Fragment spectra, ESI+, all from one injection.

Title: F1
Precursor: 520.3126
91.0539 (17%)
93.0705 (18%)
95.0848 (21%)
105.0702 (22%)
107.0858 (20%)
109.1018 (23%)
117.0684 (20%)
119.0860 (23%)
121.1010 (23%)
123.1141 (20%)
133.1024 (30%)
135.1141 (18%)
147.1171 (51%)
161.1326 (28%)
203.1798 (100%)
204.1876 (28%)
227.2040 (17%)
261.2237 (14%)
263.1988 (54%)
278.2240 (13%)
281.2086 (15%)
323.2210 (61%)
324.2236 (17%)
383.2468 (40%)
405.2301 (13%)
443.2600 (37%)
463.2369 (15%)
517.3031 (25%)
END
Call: Composition C25H46NO10+; not identified further. A better scan would help confirm this. Elutes at 283 s.

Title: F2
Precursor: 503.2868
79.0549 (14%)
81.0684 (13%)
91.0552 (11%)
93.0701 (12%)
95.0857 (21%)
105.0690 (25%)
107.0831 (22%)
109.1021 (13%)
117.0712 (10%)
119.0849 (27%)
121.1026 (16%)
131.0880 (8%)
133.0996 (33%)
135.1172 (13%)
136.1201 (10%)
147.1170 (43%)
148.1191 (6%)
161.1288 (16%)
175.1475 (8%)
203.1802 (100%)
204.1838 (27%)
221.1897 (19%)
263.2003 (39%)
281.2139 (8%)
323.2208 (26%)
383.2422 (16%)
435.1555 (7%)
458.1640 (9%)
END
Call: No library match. Formula: undetermined. Mass differences fit C6H12O6 to 323.2208. By mass alone: 119.0849 C9H11+, 105.0690 C8H9+, 95.0857 C7H11+. Elutes at 283 s.

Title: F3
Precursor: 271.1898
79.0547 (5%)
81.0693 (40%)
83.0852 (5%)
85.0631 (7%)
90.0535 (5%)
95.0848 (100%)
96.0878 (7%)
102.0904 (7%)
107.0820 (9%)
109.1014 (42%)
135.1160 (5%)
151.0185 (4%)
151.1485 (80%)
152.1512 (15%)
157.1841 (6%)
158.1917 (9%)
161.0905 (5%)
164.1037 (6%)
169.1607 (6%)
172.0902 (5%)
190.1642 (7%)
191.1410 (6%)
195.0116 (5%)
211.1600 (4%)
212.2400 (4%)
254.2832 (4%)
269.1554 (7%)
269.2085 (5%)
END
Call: Composition C15H27O4+; not identified further. A better scan would help confirm this. (p = 0.91). Elutes at 281 s.
Peak formulas, by exact mass: m/z 79.0547 C6H7+; m/z 81.0693 C6H9+; m/z 83.0852 C6H11+; m/z 95.0848 C7H11+; m/z 109.1014 C8H13+; m/z 135.1160 C10H15+

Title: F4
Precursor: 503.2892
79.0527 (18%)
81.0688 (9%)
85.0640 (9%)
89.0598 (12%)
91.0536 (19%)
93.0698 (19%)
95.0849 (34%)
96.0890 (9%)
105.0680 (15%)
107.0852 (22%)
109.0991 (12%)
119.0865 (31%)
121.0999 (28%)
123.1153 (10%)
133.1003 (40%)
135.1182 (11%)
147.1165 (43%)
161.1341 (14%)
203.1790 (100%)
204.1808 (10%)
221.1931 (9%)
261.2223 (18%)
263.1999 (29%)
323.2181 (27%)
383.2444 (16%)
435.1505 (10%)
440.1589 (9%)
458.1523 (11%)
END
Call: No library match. Formula: undetermined. By mass alone: 147.1165 C11H15+, 133.1003 C10H13+, 121.0999 C9H13+, 107.0852 C8H11+, 95.0849 C7H11+, 93.0698 C7H9+, 91.0536 C7H7+, 89.0598 C4H9O2+. Elutes at 282 s.

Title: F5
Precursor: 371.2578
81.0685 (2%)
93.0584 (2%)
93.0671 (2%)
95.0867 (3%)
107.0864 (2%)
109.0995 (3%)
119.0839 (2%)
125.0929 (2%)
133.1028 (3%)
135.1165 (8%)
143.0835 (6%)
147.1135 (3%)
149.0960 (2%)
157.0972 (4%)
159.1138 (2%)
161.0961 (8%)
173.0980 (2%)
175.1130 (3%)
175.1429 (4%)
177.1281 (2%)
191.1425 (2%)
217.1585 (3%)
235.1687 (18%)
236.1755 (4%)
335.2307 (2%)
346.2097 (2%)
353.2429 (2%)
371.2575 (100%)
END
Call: Composition C24H35O3+; not identified further. A better scan would help confirm this. Elutes at 287 s.

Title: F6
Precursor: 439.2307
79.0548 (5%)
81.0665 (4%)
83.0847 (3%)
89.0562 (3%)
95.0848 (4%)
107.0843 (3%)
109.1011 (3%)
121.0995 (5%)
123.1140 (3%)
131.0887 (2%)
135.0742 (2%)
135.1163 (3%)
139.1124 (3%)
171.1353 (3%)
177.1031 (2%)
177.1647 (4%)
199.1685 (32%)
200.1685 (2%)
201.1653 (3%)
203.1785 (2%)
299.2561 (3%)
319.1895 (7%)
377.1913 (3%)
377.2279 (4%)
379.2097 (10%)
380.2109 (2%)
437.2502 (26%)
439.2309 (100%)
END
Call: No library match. Formula: undetermined. By mass alone: 135.1163 C10H15+, 109.1011 C8H13+, 95.0848 C7H11+, 83.0847 C6H11+. Elutes at 278 s.

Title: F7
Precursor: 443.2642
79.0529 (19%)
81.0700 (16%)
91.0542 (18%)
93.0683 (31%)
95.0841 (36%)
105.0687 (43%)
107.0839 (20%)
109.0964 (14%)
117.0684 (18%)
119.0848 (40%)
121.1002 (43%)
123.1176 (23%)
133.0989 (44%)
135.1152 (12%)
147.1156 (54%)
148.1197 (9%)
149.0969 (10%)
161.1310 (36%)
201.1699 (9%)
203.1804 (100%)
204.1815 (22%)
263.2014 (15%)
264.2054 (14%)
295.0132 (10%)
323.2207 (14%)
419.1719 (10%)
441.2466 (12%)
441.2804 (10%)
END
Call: C23H39O8+; most likely C23H38O8 as [M+H]+. No structure assigned. A better scan would help confirm this. (p = 0.87). Elutes at 284 s.
Peak formulas, by exact mass: m/z 79.0529 C6H7+; m/z 81.0700 C6H9+; m/z 91.0542 C7H7+; m/z 95.0841 C7H11+; m/z 105.0687 C8H9+; m/z 117.0684 C9H9+; m/z 119.0848 C9H11+; m/z 121.1002 C9H13+; m/z 135.1152 C10H15+; m/z 147.1156 C11H15+; m/z 161.1310 C12H17+; m/z 323.2207 C19H31O4+

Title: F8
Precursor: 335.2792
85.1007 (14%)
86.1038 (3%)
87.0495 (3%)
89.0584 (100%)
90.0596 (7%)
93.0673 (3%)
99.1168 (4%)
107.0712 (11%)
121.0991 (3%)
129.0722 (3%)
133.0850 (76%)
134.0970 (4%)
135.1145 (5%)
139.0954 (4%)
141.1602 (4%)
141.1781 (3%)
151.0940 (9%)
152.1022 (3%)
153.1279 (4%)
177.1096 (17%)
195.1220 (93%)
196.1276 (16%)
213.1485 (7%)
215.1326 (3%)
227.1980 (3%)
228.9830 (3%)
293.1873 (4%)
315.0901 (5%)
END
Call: Best ion formula, uncertain: C18H39O5+. This spectrum alone may not be enough to confirm it. (p = 0.64). Elutes at 285 s.
Structure candidates for C18H38O5 [M+H]+, most likely first: 2-[2-[2-(2-decan-2-yloxyethoxy)ethoxy]ethoxy]ethanol, CCCCCCCCC(C)OCCOCCOCCOCCO: 0.10; 2-[2-[2-(2-decoxyethoxy)ethoxy]ethoxy]ethanol, CCCCCCCCCCOCCOCCOCCOCCO: 0.08; none of these: 0.82
Peak formulas, by exact mass: m/z 85.1007 C6H13+; m/z 195.1220 C8H19O5+

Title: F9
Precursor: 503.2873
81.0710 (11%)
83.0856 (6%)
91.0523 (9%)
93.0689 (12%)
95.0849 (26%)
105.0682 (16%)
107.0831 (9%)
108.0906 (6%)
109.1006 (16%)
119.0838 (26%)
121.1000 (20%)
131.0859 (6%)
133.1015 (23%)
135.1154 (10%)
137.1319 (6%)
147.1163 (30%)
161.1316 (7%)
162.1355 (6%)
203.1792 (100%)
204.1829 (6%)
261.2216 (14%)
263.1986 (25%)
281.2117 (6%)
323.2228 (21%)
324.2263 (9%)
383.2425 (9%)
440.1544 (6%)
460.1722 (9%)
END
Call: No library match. Formula: undetermined. Mass differences fit C6H12O6 to 323.2228. By mass alone: 161.1316 C12H17+, 147.1163 C11H15+, 137.1319 C10H17+, 121.1000 C9H13+, 109.1006 C8H13+, 95.0849 C7H11+, 93.0689 C7H9+, 83.0856 C6H11+. Elutes at 284 s.

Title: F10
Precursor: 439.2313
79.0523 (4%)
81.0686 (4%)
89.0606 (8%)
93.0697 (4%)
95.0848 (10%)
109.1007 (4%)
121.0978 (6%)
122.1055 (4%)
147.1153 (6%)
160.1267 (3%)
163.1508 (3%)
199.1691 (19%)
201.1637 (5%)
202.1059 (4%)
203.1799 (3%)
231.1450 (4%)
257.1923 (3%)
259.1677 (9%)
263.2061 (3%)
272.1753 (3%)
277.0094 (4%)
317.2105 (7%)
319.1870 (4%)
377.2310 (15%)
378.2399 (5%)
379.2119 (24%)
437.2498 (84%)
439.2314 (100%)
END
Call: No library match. Formula: undetermined. Mass differences fit C6H12O6 to 259.1677. By mass alone: 95.0848 C7H11+. Elutes at 280 s.

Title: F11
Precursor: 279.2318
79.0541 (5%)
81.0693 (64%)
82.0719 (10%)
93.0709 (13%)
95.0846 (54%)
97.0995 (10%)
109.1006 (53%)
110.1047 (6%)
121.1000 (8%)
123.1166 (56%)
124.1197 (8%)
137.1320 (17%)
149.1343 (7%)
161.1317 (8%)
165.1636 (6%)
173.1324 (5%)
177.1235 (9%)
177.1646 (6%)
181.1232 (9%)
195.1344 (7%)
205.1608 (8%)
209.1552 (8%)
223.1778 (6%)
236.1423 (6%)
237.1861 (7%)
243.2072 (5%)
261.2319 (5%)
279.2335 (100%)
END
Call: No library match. Ranked ion formulas (unconfirmed): C18H31O2+ 0.77. Assuming C18H31O2+: fragment formulas: 165.1636 C12H21+, 161.1317 C12H17+, 137.1320 C10H17+, 123.1166 C9H15+, 121.1000 C9H13+, 109.1006 C8H13+, 95.0846 C7H11+, 81.0693 C6H9+, 79.0541 C6H7+. Elutes at 278 s.

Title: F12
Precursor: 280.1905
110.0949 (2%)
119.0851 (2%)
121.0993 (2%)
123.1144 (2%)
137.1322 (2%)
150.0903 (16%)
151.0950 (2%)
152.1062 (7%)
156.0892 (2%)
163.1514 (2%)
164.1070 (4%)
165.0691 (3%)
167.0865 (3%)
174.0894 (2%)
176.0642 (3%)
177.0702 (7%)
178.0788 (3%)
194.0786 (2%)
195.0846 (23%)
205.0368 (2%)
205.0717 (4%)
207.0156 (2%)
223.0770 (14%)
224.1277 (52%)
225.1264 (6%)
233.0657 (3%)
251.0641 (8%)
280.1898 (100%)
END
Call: C16H26NO3+; most likely C16H25NO3 as [M+H]+. No structure assigned. (p = 0.83). Elutes at 283 s.
Structure candidates for C16H25NO3 [M+H]+, most likely first: Axomadol, COc1cccc(C2(O)CC(O)CCC2CN(C)C)c1: 0.14; none of these: 0.86
Peak formulas, by exact mass: m/z 150.0903 C9H12NO+; m/z 152.1062 C9H14NO+; m/z 164.1070 C10H14NO+; m/z 224.1277 C12H18NO3+; m/z 280.1898 precursor

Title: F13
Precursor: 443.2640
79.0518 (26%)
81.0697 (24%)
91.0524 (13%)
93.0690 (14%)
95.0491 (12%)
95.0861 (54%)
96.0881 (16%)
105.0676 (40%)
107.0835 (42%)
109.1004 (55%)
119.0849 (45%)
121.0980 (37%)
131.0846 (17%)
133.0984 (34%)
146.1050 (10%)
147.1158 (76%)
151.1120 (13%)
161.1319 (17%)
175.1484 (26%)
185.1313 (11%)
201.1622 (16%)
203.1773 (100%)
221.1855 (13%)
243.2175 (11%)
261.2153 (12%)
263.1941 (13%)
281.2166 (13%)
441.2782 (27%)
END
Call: Composition C23H39O8+; not identified further. A better scan would help confirm this. Elutes at 282 s.

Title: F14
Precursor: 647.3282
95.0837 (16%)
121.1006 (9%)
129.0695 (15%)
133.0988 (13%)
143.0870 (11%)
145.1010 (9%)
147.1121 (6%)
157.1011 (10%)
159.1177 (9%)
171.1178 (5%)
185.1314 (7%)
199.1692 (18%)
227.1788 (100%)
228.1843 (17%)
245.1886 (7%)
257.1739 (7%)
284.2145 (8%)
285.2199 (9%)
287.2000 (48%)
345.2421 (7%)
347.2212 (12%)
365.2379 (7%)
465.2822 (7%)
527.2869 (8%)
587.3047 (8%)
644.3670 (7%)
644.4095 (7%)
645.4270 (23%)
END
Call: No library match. Formula: undetermined. By mass alone: 147.1121 C6H15N2O2+, 145.1010 C11H13+, 129.0695 C10H9+, 121.1006 C9H13+. Elutes at 280 s.

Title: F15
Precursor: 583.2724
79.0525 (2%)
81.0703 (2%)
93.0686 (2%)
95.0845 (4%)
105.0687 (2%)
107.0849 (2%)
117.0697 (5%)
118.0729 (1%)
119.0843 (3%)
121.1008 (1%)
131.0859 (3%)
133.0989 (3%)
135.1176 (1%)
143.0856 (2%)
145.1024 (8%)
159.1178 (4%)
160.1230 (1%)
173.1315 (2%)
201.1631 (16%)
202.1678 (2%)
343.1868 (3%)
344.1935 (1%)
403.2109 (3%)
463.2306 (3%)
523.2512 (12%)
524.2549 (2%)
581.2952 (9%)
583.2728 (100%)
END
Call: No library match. Formula: undetermined. By mass alone: 173.1315 C13H17+, 121.1008 C9H13+, 119.0843 C9H11+, 117.0697 C9H9+, 107.0849 C8H11+, 105.0687 C8H9+, 95.0845 C7H11+. Elutes at 268 s.

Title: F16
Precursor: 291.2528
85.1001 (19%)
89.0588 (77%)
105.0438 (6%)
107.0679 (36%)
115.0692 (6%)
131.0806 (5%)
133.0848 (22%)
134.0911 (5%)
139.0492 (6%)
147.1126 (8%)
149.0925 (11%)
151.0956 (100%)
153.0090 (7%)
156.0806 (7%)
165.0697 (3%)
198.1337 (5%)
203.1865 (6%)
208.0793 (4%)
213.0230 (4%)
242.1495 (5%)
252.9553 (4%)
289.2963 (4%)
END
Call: C16H35O4+; most likely C16H34O4 as [M+H]+. No structure assigned. A better scan would help confirm this. (p = 0.89). Elutes at 285 s.
Structure candidates for C16H34O4 [M+H]+, most likely first: 2-[2-(2-decoxyethoxy)ethoxy]ethanol, CCCCCCCCCCOCCOCCOCCO: 0.31; none of these: 0.69
Peak formulas, by exact mass: m/z 85.1001 C6H13+; m/z 151.0956 C6H15O4+

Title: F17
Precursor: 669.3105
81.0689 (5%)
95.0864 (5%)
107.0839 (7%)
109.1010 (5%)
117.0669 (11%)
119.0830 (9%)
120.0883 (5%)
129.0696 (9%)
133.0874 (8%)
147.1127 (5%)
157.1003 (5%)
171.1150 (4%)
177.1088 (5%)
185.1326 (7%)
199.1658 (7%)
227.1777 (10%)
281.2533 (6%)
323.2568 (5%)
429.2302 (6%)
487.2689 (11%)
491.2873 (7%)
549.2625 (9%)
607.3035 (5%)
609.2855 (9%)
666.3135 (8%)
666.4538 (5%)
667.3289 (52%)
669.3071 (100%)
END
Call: Best ion formula, uncertain: C31H50NaO14+. A better scan would help confirm this. Elutes at 282 s.

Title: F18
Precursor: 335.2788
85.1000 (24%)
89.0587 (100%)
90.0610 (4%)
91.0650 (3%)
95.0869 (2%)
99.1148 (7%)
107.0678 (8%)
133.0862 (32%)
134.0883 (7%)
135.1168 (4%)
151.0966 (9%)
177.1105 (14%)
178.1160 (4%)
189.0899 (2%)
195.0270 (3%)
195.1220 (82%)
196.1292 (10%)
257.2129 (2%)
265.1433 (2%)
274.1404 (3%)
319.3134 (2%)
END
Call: Best ion formula, uncertain: C18H39O5+. This spectrum alone may not be enough to confirm it. (p = 0.70). Elutes at 287 s.
Structure candidates for C18H38O5 [M+H]+, most likely first: 2-[2-[2-(2-decan-2-yloxyethoxy)ethoxy]ethoxy]ethanol, CCCCCCCCC(C)OCCOCCOCCOCCO: 0.12; 2-[2-[2-(2-decoxyethoxy)ethoxy]ethoxy]ethanol, CCCCCCCCCCOCCOCCOCCOCCO: 0.10; none of these: 0.78
Peak formulas, by exact mass: m/z 85.1000 C6H13+; m/z 135.1168 C10H15+; m/z 151.0966 C6H15O4+; m/z 195.1220 C8H19O5+

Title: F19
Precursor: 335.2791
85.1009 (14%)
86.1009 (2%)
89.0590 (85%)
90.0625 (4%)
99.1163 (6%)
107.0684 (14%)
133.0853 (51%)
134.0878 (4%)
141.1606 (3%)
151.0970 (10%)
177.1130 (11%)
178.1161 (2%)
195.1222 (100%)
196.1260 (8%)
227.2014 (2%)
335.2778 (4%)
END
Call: Tentatively 2-[2-[2-(2-decoxyethoxy)ethoxy]ethoxy]ethanol, CCCCCCCCCCOCCOCCOCCOCCO or a related isomer (C18H38O5, [M+H]+). (p = 0.56). Elutes at 286 s.
Structure candidates for C18H38O5 [M+H]+, most likely first: 2-[2-[2-(2-decoxyethoxy)ethoxy]ethoxy]ethanol, CCCCCCCCCCOCCOCCOCCOCCO: 0.56; 2-[2-[2-[2-(3-methylnonoxy)ethoxy]ethoxy]ethoxy]ethanol, CCCCCCC(C)CCOCCOCCOCCOCCO: 0.06; 2-[2-[2-[2-(2-methylnonoxy)ethoxy]ethoxy]ethoxy]ethanol, CCCCCCCC(C)COCCOCCOCCOCCO: 0.03; none of these: 0.35
Peak formulas, by exact mass: m/z 85.1009 C6H13+; m/z 99.1163 C7H15+; m/z 195.1222 C8H19O5+; m/z 335.2778 precursor

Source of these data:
Organism: Homo sapiens
Mass spectrometer: maXis
Study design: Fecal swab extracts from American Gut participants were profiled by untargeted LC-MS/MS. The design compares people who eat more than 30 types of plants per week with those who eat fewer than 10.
Material: feces (swab extract)
Extract: 90% ethanol-water
Data set: AMG Veg 500 09222016
Tags: fecal, American Gut, plant eaters
MassIVE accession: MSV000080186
